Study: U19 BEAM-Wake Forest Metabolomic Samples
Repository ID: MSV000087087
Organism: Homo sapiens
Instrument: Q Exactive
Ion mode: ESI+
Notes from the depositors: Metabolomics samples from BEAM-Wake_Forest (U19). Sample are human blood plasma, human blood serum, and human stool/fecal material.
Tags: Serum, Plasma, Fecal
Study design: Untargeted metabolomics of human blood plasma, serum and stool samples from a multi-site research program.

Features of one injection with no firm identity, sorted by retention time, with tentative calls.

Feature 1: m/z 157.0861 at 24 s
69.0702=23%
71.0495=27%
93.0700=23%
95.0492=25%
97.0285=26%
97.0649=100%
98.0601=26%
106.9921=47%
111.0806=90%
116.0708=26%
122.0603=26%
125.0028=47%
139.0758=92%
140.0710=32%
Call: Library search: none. No formula scored well. Mass differences fit H2O to 139.0758, CH2O2 to 111.0806, C2H4O2 to 97.0649, CH2O2 + H2O to 93.0700. Low-mass fragments fit 139.0758 C8H11O2+, 116.0708 C5H10NO2+, 111.0806 C7H11O+, 98.0601 C5H8NO+, 97.0649 C6H9O+, 97.0285 C5H5O2+, 95.0492 C6H7O+, 93.0700 C7H9+, 71.0495 C4H7O+, 69.0702 C5H9+.

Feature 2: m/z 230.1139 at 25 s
70.0655=49% <C4H8N+>
81.0337=15% <C5H5O+>
86.0602=20% <C4H8NO+>
98.0601=17% <C5H8NO+>
99.0441=14% <C5H7O2+>
113.9639=45%
128.1073=13% <C7H14NO+>
142.0866=52% <C7H12NO2+ (C2H4N2O2 lost)>
167.0705=23%
182.0815=14%
194.0818=19%
212.0920=18%
212.1284=25%
230.1137=100% <precursor>
Call: C9H16N3O4+; most likely C9H15N3O4 as [M+H]+. No structure assigned. This scan alone may not settle the call.

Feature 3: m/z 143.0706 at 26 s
69.0702=67% <C5H9+ (C2H2O3 lost)>
70.0654=9%
71.0494=9% <C4H7O+ (C3H4O2 lost)>
79.0544=11% <C6H7+ (CH2O2 + H2O lost)>
81.0700=9% <C6H9+ (CH2O3 lost)>
83.0492=7% <C5H7O+ (C2H4O2 lost)>
84.9598=23%
85.0285=19% <C4H5O2+ (C3H6O lost)>
97.0649=79% <C6H9O+ (CH2O2 lost)>
98.0601=100%
99.0441=24% <C5H7O2+ (C2H4O lost)>
125.0236=8%
125.0600=10% <C7H9O2+ (H2O lost)>
126.0552=8%
Call: Ion formula C7H11O3+; adduct and structure open.

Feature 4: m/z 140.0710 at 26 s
56.9427=10%
67.0546=12% <C5H7+ (C2H3NO2 lost)>
69.0338=8% <C4H5O+ (C3H5NO lost)>
72.9374=20%
81.0336=12% <C5H5O+ (C2H5NO lost)>
90.9477=12%
95.0492=21% <C6H7O+ (CH3NO lost)>
95.0856=24%
97.0649=29% <C6H9O+ (HNCO lost)>
109.0286=100% <C6H5O2+ (CH5N lost)>
113.9639=70%
122.0603=14% <C7H8NO+ (H2O lost)>
131.9745=12%
140.0710=67% <precursor>
Call: Best ion formula, uncertain: C7H10NO2+. May be an in-source fragment.

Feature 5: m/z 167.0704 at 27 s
81.0700=38% <C6H9+ (C3H2O3 lost)>
84.9598=94%
85.0649=53% <C5H9O+ (C4H2O2 lost)>
89.0597=58%
93.0699=31% <C7H9+ (C2H2O3 lost)>
107.0856=74%
109.0649=100% <C7H9O+ (C2H2O2 lost)>
121.1014=30%
123.0806=29%
125.0964=32%
131.0858=27%
149.0963=30%
150.0915=43%
167.0704=65% <precursor>
Call: C9H11O3+; most likely C9H10O3 as [M+H]+. No structure assigned.

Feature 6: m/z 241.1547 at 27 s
84.0808=6% <C5H10N+>
95.0491=7% <C6H7O+>
99.0441=6% <C5H7O2+>
107.0856=7% <C8H11+>
110.0603=7% <C6H8NO+>
125.0963=16% <C8H13O+>
127.0394=6% <C6H7O3+>
127.0504=11% <C5H7N2O2+>
140.0344=8% <C6H6NO3+>
179.0706=7%
196.0972=9% <C10H14NO3+ (C2H7N lost)>
224.0916=7%
224.1284=6% <C12H18NO3+ (NH3 lost)>
241.1546=100% <precursor>
Call: Best ion formula, uncertain: C12H21N2O3+.

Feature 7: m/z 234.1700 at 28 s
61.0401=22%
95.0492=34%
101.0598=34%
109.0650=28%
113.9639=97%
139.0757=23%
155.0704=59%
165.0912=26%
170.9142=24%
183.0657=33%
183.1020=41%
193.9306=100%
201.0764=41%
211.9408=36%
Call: Best ion formula, uncertain: C11H24NO4+. This scan alone may not settle the call. Much of the strong signal is not assigned to this ion.

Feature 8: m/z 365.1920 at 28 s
84.0809=15% <C5H10N+>
86.0965=42% <C5H12N+>
123.0444=13% <C7H7O2+>
164.1072=25% <C10H14NO+>
168.0659=31% <C8H10NO3+>
196.1340=12% <C11H18NO2+>
203.1393=15% <C9H19N2O3+>
204.1600=12% <C10H22NO3+>
205.1187=16% <C8H17N2O4+>
234.0873=23%
281.1496=100% <C14H21N2O4+ (CH8O4 lost)>
282.1529=19%
311.1600=24% <C15H23N2O5+ (3 H2O lost)>
329.1711=31% <C15H25N2O6+ (2 H2O lost)>
Call: Best ion formula, uncertain: C15H29N2O8+.

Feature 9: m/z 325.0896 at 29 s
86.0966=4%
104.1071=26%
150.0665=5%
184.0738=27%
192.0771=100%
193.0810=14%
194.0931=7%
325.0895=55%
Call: Ion formula C13H18NaO8+; adduct and structure open. This ion alone may not settle the call.

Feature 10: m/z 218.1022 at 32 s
60.0448=24% <C2H6NO+>
83.0493=10% <C5H7O+>
86.0965=24% <C5H12N+>
113.0599=13% <C6H9O2+>
121.0650=10% <C8H9O+ (CH7NO4 lost)>
125.0600=15% <C7H9O2+ (C2H7NO3 lost)>
132.1022=23% <C6H14NO2+ (C3H2O3 lost)>
139.0757=36% <C8H11O2+ (CH5NO3 lost)>
141.0550=100% <C7H9O3+ (C2H7NO2 lost)>
149.0599=9%
157.0860=14% <C8H13O3+ (CH3NO2 lost)>
167.0704=31%
173.1287=18%
185.0812=64%
Call: Best ion formula, uncertain: C9H16NO5+.
Structure candidates for C9H12O5 [M+NH4]+, most likely first: 0.10 [(E)-1-acetyloxy-3-methyl-4-oxobut-2-enyl] acetate, CC(=O)OC(C=C(C)C=O)OC(C)=O; 0.05 (2-acetyl-2,3-dimethyl-4-oxooxetan-3-yl) acetate, CC(=O)OC1(C)C(=O)OC1(C)C(C)=O; 0.04 [(Z)-3-acetyloxy-4-oxopent-2-enyl] acetate, CC(=O)OCC=C(OC(C)=O)C(C)=O; 0.81 something else

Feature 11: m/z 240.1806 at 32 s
73.0287=6% <C3H5O2+>
89.0597=68% <C4H9O2+>
107.0704=5% <C4H11O3+>
107.0856=6% <C8H11+>
125.0965=6% <C8H13O+>
133.0862=40%
151.0967=5% <C6H15O4+ (C4H11NO lost)>
163.0756=6%
164.1073=6%
177.1122=6% <C8H17O4+ (C2H9NO lost)>
193.9305=8%
195.1232=100% <C8H19O5+ (C2H7N lost)>
196.1265=8%
222.1126=12%
Call: [M+NH4]+ of C10H22O5; best candidate, uncertain: 3,6,9,12-Tetraoxatetradecan-1-ol, CCOCCOCCOCCOCCO.
Structure candidates for C10H22O5 [M+NH4]+, most likely first: 0.69 3,6,9,12-Tetraoxatetradecan-1-ol, CCOCCOCCOCCOCCO; 0.31 something else

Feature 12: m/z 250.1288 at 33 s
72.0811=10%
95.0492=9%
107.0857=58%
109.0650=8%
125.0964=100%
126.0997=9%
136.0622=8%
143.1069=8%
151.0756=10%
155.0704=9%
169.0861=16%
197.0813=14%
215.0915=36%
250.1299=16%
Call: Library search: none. Ranked ion formulas (unconfirmed): C10H20NO6+ (85% of fragment height). If right, neutral C10H19NO6, [M+H]+. Assuming C10H20NO6+: main product ions: 215.0915 C10H15O5+, 197.0813 C10H13O4+, 169.0861 C9H13O3+, 155.0704 C8H11O3+, 151.0756 C9H11O2+, 143.1069 C8H15O2+, 125.0964 C8H13O+, 109.0650 C7H9O+, 107.0857 C8H11+, 95.0492 C6H7O+, 72.0811 C4H10N+. Mass differences fit H2O + NH3 to 215.0915.

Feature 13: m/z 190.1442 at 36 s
81.0701=26% <C6H9+>
86.0965=100% <C5H12N+>
95.0492=22% <C6H7O+ (C3H13NO2 lost)>
97.0649=24% <C6H9O+ (C3H11NO2 lost)>
99.0441=19% <C5H7O2+ (C4H13NO lost)>
111.0806=19% <C7H11O+ (C2H9NO2 lost)>
125.0599=14%
127.0756=19% <C7H11O2+ (C2H9NO lost)>
129.0549=18%
132.1023=57% <C6H14NO2+ (C3H6O lost)>
139.0758=28%
143.1182=43%
155.0705=32%
157.0860=35%
Call: C9H20NO3+; most likely C9H19NO3 as [M+H]+. No structure assigned. This scan alone may not settle the call.

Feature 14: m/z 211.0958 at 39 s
87.0442=15% <C4H7O2+>
89.0598=27% <C4H9O2+>
105.0337=50% <C7H5O+>
109.0651=11% <C7H9O+>
149.0600=100% <C9H9O2+ (C2H6O2 lost)>
164.1071=12%
167.0705=29% <C9H11O3+ (C2H4O lost)>
185.1038=24%
187.9173=12%
188.9256=11%
192.1024=12%
193.9306=35%
195.1235=16%
211.0947=35% <precursor>
Call: C11H15O4+; most likely C11H14O4 as [M+H]+. No structure assigned.
Structure candidates for C11H14O4 [M+H]+, most likely first: 0.16 2-(2-Hydroxyethoxy)ethyl benzoate, O=C(OCCOCCO)c1ccccc1; 0.84 something else

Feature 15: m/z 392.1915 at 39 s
57.0704=10% <C4H9+>
71.0859=13% <C5H11+>
86.0966=5%
149.0235=100% <C8H5O3+>
150.0269=15%
167.0340=9% <C8H7O4+>
167.0704=11% <C9H11O3+>
Call: Best ion formula, uncertain: C17H30NO9+. The call may need more than this one scan.

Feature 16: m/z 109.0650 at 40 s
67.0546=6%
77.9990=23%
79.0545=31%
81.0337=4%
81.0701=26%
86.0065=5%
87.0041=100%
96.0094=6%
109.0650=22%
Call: Ion formula C7H9O+; adduct and structure open. May be an in-source fragment. Much of the strong signal is not assigned to this ion.

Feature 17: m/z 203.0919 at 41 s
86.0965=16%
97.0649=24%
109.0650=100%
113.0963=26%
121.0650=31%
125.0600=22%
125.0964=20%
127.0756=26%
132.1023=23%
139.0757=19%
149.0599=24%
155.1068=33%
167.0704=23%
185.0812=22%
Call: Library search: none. No formula scored well. Mass differences fit H2O to 185.0812, 2 H2O to 167.0704, 3 H2O to 149.0599, CH2O2 + H2O to 139.0757. Low-mass fragments fit 155.1068 C9H15O2+, 139.0757 C8H11O2+, 127.0756 C7H11O2+, 125.0964 C8H13O+, 125.0600 C7H9O2+, 113.0963 C7H13O+, 109.0650 C7H9O+, 97.0649 C6H9O+.

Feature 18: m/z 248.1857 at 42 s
85.0649=46% <C5H9O+>
95.0856=20% <C7H11+>
97.0649=20% <C6H9O+>
104.0529=21%
107.0856=19% <C8H11+>
109.0650=78% <C7H9O+>
125.0964=34% <C8H13O+>
127.0757=43% <C7H11O2+>
149.0963=18% <C10H13O+ (C2H13NO3 lost)>
155.1068=100% <C9H15O2+ (C3H11NO2 lost)>
167.1068=92% <C10H15O2+ (C2H11NO2 lost)>
185.1176=94% <C10H17O3+ (C2H9NO lost)>
195.1021=19%
215.0913=21%
Call: C12H26NO4+; most likely C12H22O4 as [M+NH4]+. No structure assigned.

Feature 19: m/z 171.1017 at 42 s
81.0701=15% <C6H9+ (C3H6O3 lost)>
93.0699=12% <C7H9+ (C2H6O3 lost)>
95.0492=22% <C6H7O+ (C3H8O2 lost)>
97.0649=18% <C6H9O+ (C3H6O2 lost)>
100.1121=18%
109.0650=18% <C7H9O+ (C2H6O2 lost)>
111.0806=100% <C7H11O+ (C2H4O2 lost)>
125.0600=13% <C7H9O2+ (C2H6O lost)>
127.0756=14% <C7H11O2+ (C2H4O lost)>
130.9668=15%
137.0600=12% <C8H9O2+ (CH6O lost)>
148.9772=14%
153.0912=96% <C9H13O2+ (H2O lost)>
155.1067=12%
Call: C9H15O3+; most likely C9H14O3 as [M+H]+. No structure assigned.

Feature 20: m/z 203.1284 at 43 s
55.0183=19% <C3H3O+>
95.0856=14% <C7H11+>
97.0649=27% <C6H9O+>
109.0650=100% <C7H9O+ (C3H10O3 lost)>
113.0962=28% <C7H13O+ (C3H6O3 lost)>
121.0650=26% <C8H9O+ (C2H10O3 lost)>
125.0600=19% <C7H9O2+ (C3H10O2 lost)>
125.0964=18% <C8H13O+ (C2H6O3 lost)>
127.0756=31% <C7H11O2+ (C3H8O2 lost)>
139.0757=16% <C8H11O2+ (C2H8O2 lost)>
149.0599=19%
155.1068=36% <C9H15O2+ (CH4O2 lost)>
167.0705=17%
185.0813=17%
Call: C10H19O4+; most likely C10H18O4 as [M+H]+. No structure assigned.

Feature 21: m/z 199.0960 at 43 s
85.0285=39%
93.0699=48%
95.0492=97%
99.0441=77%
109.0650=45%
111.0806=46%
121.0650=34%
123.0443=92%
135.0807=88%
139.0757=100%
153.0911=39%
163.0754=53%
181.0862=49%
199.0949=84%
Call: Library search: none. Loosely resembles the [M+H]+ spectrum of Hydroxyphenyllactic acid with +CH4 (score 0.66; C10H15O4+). Ranked ion formulas (unconfirmed): C10H15O4+ (100% of fragment height). If right, neutral C10H14O4, [M+H]+. Assuming C10H15O4+: fragments: 181.0862 C10H13O3+, 163.0754 C10H11O2+, 153.0911 C9H13O2+, 139.0757 C8H11O2+, 135.0807 C9H11O+, 123.0443 C7H7O2+, 121.0650 C8H9O+, 111.0806 C7H11O+, 109.0650 C7H9O+, 99.0441 C5H7O2+, 95.0492 C6H7O+, 93.0699 C7H9+, 85.0285 C4H5O2+. Mass differences fit H2O to 181.0862, 2 H2O to 163.0754, C2H4O2 to 139.0757, CH2O2 + H2O to 135.0807.

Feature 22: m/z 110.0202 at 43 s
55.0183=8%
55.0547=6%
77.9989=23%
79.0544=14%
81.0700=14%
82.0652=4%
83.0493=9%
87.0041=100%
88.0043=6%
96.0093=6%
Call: Likely magnesium adduct ion: MgC2H4N3O+. This scan alone may not settle the call.

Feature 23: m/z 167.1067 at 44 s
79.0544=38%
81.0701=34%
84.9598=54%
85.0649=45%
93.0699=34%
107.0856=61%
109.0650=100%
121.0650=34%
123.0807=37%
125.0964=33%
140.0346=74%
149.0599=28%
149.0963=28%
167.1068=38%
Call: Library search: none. No formula scored well. Mass differences fit H2O to 149.0963, C2H2O to 125.0964, C2H6O to 121.0650, C2H4O2 to 107.0856. Low-mass fragments fit 149.0963 C10H13O+, 125.0964 C8H13O+, 121.0650 C8H9O+, 109.0650 C7H9O+, 107.0856 C8H11+, 93.0699 C7H9+, 85.0649 C5H9O+, 81.0701 C6H9+, 79.0544 C6H7+.

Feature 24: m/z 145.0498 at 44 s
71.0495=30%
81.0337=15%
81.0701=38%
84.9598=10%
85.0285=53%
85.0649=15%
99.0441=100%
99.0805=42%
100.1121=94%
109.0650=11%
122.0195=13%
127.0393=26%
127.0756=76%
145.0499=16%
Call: Best ion formula, uncertain: C6H9O4+.

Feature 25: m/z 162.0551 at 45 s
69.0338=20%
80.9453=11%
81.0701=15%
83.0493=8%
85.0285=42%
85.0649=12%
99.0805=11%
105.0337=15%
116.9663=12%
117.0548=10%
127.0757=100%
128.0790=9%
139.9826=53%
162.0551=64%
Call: Best ion formula, uncertain: C9H8NO2+. Much of the strong signal is not assigned to this ion.

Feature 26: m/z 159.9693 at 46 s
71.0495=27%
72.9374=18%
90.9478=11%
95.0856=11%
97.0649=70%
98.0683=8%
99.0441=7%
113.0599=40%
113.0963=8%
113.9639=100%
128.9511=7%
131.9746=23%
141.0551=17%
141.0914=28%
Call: Likely inorganic or metal-containing ion.

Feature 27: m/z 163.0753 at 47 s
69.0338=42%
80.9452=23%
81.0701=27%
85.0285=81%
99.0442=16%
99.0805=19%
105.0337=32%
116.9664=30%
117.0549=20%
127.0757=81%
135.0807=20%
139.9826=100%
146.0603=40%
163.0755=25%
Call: Ion formula C10H11O2+; adduct and structure open.

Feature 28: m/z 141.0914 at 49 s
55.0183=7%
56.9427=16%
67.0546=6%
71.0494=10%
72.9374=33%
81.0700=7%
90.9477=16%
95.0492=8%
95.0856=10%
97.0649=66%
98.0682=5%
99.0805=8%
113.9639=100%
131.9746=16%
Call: Ion formula C8H13O2+; adduct and structure open. May be an in-source fragment. Much of the strong signal is not assigned to this ion.

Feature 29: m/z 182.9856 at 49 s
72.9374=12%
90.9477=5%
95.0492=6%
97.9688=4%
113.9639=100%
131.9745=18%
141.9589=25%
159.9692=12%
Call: Likely inorganic or metal-containing ion.
